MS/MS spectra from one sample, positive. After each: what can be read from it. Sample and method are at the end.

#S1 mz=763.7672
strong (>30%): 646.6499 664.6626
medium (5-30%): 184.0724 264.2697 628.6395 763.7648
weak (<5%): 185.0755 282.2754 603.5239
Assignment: C49H99N2O3+; most likely C49H95NO3 as [M+NH4]+. No structure assigned. (p = 0.74). Retention time: 9.0 min.
Assigned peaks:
- 264.2697 = C18H34N+
- 646.6499 = C43H84NO2+
- 664.6626 = C43H86NO3+ (C6H13N lost)
- 763.7648 = C49H99N2O3+ precursor

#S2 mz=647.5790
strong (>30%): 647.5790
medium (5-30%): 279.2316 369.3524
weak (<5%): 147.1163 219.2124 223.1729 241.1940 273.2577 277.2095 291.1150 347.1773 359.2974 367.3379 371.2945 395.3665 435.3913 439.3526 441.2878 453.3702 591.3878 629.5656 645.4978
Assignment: A weak lead: CE 18:3, C45H74O2, [M+H]+. (p = 0.58). Retention time: 9.1 min.
Assigned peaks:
- 147.1163 = C11H15+
- 219.2124 = C16H27+
- 273.2577 = C20H33+
- 279.2316 = C18H31O2+
- 359.2974 = C24H39O2+
- 367.3379 = C27H43+
- 369.3524 = C27H45+
- 371.2945 = C25H39O2+
- 395.3665 = C29H47+
- 629.5656 = C45H73O+ (H2O lost)
- 647.5790 = C45H75O2+ precursor

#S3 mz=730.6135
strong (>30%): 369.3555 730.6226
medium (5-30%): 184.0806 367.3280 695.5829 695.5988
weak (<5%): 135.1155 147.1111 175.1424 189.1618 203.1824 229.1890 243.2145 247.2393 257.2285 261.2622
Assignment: Composition C49H80NO3+; not identified further. A better scan would help confirm this. Retention time: 9.1 min.

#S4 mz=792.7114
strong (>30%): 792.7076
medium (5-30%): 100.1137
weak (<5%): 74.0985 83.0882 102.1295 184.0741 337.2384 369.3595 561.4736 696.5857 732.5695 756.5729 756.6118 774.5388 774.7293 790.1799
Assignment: Ion formula probably C49H94NO6+. A better scan would help confirm this. Retention time: 9.1 min.

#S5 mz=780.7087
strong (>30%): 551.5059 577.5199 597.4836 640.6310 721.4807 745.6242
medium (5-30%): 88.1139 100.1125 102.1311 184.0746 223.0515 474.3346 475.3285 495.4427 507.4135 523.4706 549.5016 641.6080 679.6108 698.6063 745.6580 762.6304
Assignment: Ion formula probably C48H94NO6+. Retention time: 9.2 min.
Assigned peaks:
- 184.0746 = C9H12O4+•
- 495.4427 = C31H59O4+
- 523.4706 = C33H63O4+
- 551.5059 = C35H67O4+
- 577.5199 = C37H69O4+
- 641.6080 = C40H81O5+

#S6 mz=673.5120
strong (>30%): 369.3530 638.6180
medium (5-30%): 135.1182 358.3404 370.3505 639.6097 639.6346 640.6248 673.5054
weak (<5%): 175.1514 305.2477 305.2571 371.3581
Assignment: Likely inorganic or metal-containing ion. (p = 0.80). Retention time: 9.2 min.

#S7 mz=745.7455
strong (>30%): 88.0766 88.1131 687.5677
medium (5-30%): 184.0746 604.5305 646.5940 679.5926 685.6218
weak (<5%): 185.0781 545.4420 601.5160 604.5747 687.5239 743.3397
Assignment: Small ions: 88.1131 C5H14N+, 88.0766 C4H10NO+. Formula: undetermined. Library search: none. Retention time: 9.2 min.

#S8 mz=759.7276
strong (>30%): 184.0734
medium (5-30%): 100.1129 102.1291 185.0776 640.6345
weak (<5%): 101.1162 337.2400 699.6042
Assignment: Small ions: 102.1291 C6H16N+, 100.1129 C6H14N+. Formula: undetermined. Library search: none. Retention time: 9.2 min.

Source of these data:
Run type: pooled QC
Method: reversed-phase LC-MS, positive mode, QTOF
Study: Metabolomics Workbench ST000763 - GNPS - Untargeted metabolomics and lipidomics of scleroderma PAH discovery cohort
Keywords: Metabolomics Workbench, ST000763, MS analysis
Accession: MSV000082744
